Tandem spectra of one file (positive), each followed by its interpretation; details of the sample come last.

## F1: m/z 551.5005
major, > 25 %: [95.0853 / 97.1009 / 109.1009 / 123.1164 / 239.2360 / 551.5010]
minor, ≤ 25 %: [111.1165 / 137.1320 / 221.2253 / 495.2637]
Ion formula C35H67O4+; adduct and structure open. Elutes at 3494 s.
Fragment ions: 551.5010: C35H67O4+ precursor; 239.2360: C16H31O+; 221.2253: C16H29+; 137.1320: C10H17+; 123.1164: C9H15+; 111.1165: C8H15+; 109.1009: C8H13+; 97.1009: C7H13+; 95.0853: C7H11+

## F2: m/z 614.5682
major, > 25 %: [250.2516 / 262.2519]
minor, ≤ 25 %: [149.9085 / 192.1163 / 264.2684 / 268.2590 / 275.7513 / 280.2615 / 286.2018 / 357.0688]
Best ion formula, uncertain: C37H76NO5+. This scan alone may not settle the call. Elutes at 3499 s.
Fragment ions: 280.2615: C18H34NO+; 264.2684: C18H34N+; 262.2519: C18H32N+; 250.2516: C17H32N+

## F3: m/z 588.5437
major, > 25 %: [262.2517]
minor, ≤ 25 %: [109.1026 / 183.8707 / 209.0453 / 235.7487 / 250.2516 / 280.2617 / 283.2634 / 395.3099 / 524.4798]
Candidate ion formulas, none certain: C37H70N3O2+, score 0.34; C35H75NO3P+, score 0.13. Elutes at 3504 s.

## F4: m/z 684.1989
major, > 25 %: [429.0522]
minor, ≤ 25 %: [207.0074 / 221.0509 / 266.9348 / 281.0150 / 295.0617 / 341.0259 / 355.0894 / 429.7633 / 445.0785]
Reads as siloxane background ion. This scan alone may not settle the call. Elutes at 3506 s.

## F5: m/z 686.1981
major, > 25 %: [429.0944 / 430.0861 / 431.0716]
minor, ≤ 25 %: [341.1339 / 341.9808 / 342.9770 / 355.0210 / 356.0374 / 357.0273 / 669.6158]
Reads as siloxane background ion. This scan alone may not settle the call. Elutes at 3507 s.

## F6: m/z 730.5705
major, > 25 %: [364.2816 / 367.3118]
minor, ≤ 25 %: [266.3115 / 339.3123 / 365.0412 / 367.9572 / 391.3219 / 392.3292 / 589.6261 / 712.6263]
Ion formula C41H81NO7P+; adduct and structure open. This scan alone may not settle the call. Elutes at 3508 s.

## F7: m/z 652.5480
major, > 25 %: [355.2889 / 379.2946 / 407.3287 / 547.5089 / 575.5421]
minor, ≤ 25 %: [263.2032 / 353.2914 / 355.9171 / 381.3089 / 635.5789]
Ion formula C39H74NO6+; adduct and structure open. This scan alone may not settle the call. Elutes at 3511 s.

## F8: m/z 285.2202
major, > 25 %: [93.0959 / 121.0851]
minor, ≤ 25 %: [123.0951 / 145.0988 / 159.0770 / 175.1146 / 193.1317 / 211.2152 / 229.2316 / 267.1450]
Ion formula C20H29O+; adduct and structure open. This scan alone may not settle the call. Much of the strong signal is not assigned to this ion. Elutes at 3512 s.

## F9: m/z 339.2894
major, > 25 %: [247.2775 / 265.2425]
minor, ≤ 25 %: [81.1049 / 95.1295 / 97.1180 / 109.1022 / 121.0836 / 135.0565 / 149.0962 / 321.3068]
Ion formula C21H39O3+; adduct and structure open. This scan alone may not settle the call. Much of the strong signal is not assigned to this ion. Elutes at 3515 s.

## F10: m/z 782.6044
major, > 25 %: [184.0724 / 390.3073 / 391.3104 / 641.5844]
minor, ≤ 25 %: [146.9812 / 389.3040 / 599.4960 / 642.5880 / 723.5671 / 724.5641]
Best ion formula, uncertain: C45H85NO7P+. This scan alone may not settle the call. Elutes at 3516 s.
Fragment ions: 724.5641: C42H79NO6P+ (loss of C3H6O); 723.5671: C43H80O6P+ (loss of C2H5NO); 641.5844: C43H77O3+ (loss of C2H8NO4P); 389.3040: C25H41O3+; 184.0724: C5H15NO4P+

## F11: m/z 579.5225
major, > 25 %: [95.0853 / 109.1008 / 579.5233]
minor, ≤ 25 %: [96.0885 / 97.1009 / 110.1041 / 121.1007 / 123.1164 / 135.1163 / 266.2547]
Low-mass fragments fit 135.1163 C10H15+, 123.1164 C9H15+, 121.1007 C9H13+, 109.1008 C8H13+, 97.1009 C7H13+, 95.0853 C7H11+. Elutes at 3518 s.

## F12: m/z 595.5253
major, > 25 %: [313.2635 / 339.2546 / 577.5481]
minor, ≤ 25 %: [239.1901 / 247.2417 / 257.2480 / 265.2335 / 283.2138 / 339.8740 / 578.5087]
Ion formula C37H71O5+; adduct and structure open. This scan alone may not settle the call. Much of the strong signal is not assigned to this ion. Elutes at 3520 s.

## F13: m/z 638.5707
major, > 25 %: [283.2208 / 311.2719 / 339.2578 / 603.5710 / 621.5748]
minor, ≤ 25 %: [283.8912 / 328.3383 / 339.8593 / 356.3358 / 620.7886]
Ion formula C39H76NO5+; adduct and structure open. This scan alone may not settle the call. Elutes at 3524 s.

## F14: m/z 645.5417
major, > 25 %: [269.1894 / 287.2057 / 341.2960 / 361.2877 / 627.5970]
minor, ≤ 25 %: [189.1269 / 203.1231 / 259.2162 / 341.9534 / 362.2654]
Best ion formula, uncertain: C41H73O5+. This scan alone may not settle the call. Elutes at 3531 s.

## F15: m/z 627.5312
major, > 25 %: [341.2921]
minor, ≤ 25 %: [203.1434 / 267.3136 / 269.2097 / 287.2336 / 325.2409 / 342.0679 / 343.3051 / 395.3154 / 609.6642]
Best ion formula, uncertain: C41H71O4+. This scan alone may not settle the call. Much of the strong signal is not assigned to this ion. Elutes at 3545 s.

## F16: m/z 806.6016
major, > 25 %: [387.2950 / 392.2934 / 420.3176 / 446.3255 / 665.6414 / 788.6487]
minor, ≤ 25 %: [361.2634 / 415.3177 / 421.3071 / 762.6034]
Best ion formula, uncertain: C47H85NO7P+. Elutes at 3561 s.

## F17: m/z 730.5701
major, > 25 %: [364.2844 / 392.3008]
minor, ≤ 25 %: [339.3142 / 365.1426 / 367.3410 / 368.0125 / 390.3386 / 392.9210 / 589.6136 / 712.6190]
Best ion formula, uncertain: C41H81NO7P+. Elutes at 3567 s.

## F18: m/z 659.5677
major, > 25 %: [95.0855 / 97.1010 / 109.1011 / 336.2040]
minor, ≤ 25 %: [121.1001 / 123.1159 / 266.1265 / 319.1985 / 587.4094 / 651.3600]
Low-mass fragments fit 123.1159 C9H15+, 121.1001 C9H13+, 109.1011 C8H13+, 97.1010 C7H13+, 95.0855 C7H11+. Elutes at 3568 s.

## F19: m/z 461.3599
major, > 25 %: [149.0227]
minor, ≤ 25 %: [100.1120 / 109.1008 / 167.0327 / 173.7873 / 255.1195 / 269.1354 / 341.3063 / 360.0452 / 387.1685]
Likely formula C29H48O4 ([M+H]+, ion C29H49O4+). Elutes at 3570 s.
Fragment ions: 149.0227: C8H5O3+; 109.1008: C8H13+
Structure candidates for C29H48O4 [M+H]+, most likely first: 1-O-decyl 2-O-undecyl benzene-1,2-dicarboxylate, CCCCCCCCCCCOC(=O)c1ccccc1C(=O)OCCCCCCCCCC, p=0.16; 2-henicosoxycarbonylbenzoic acid, CCCCCCCCCCCCCCCCCCCCCOC(=O)c1ccccc1C(=O)O, p=0.10; 2-O-heptan-2-yl 1-O-tetradecyl benzene-1,2-dicarboxylate, CCCCCCCCCCCCCCOC(=O)c1ccccc1C(=O)OC(C)CCCCC, p=0.03; other, p=0.71

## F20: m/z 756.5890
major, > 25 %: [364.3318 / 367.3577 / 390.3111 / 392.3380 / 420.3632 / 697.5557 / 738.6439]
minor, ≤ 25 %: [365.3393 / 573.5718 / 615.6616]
Best ion formula, uncertain: C43H83NO7P+. This scan alone may not settle the call. Elutes at 3587 s.

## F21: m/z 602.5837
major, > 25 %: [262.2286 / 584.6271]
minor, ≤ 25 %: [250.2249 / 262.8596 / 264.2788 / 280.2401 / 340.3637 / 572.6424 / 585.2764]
Ion formula C40H76NO2+; adduct and structure open. This scan alone may not settle the call. Much of the strong signal is not assigned to this ion. Elutes at 3594 s.

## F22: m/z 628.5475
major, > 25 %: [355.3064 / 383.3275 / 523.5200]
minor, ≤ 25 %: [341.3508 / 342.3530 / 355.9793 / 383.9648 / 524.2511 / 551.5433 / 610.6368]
Ion formula C37H74NO6+; adduct and structure open. This scan alone may not settle the call. Elutes at 3636 s.

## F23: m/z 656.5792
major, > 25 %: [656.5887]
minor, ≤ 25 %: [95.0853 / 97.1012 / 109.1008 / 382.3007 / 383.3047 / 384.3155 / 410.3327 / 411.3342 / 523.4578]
Candidate ion formulas, none certain: C39H78NO6+, score 0.33. Low-mass fragments fit 109.1008 C8H13+, 97.1012 C7H13+, 95.0853 C7H11+. Elutes at 3638 s.

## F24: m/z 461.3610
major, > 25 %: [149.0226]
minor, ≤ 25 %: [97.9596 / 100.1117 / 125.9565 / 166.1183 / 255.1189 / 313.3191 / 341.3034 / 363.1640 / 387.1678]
Likely formula C29H48O4 ([M+H]+, ion C29H49O4+). Elutes at 3642 s.
Fragment ions: 149.0226: C8H5O3+
Structure candidates for C29H48O4 [M+H]+, most likely first: 1-O-decyl 2-O-undecyl benzene-1,2-dicarboxylate, CCCCCCCCCCCOC(=O)c1ccccc1C(=O)OCCCCCCCCCC, p=0.16; 2-henicosoxycarbonylbenzoic acid, CCCCCCCCCCCCCCCCCCCCCOC(=O)c1ccccc1C(=O)O, p=0.10; 2-O-heptan-2-yl 1-O-tetradecyl benzene-1,2-dicarboxylate, CCCCCCCCCCCCCCOC(=O)c1ccccc1C(=O)OC(C)CCCCC, p=0.03; other, p=0.71

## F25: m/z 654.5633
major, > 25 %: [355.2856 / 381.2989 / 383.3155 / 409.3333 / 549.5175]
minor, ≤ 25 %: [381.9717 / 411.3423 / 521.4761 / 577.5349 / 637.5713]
Ion formula C39H76NO6+; adduct and structure open. Elutes at 3645 s.

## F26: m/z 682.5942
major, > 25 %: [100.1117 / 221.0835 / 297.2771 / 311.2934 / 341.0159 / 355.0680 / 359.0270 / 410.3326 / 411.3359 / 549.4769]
Reads as siloxane background ion. Elutes at 3649 s.

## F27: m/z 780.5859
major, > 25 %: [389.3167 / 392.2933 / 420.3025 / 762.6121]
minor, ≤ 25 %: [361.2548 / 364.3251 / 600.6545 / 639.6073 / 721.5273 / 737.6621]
Likely formula C45H82NO7P ([M+H]+, ion C45H83NO7P+). Elutes at 3653 s.
Fragment ions: 639.6073: C44H79O2+ (loss of CH4NO5P); 392.2933: C27H38NO+; 389.3167: C22H46O3P+

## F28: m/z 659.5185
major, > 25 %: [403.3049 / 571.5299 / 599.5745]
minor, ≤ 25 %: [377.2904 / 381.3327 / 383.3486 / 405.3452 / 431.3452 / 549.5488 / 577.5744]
Likely formula C39H72O6 ([M+Na]+, ion C39H72NaO6+). This scan alone may not settle the call. Elutes at 3655 s.
Fragment ions: 571.5299: C35H71O5+ (loss of C4HNaO); 403.3049: C22H43O6+; 381.3327: C22H46NaO3+

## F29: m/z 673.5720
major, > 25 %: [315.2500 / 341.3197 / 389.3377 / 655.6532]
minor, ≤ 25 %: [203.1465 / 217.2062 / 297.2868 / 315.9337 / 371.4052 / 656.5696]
Ion formula C43H77O5+; adduct and structure open. This scan alone may not settle the call. Elutes at 3670 s.

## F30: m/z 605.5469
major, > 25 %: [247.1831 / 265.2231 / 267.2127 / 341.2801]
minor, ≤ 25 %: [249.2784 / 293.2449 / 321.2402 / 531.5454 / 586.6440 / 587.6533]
Ion formula C39H73O4+; adduct and structure open. This scan alone may not settle the call. Elutes at 3694 s.

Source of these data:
Organism: Mus musculus
MS platform: LTQ Orbitrap Velos Pro
Time: 2 days
Method: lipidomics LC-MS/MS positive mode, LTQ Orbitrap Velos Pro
Material: lung
Study: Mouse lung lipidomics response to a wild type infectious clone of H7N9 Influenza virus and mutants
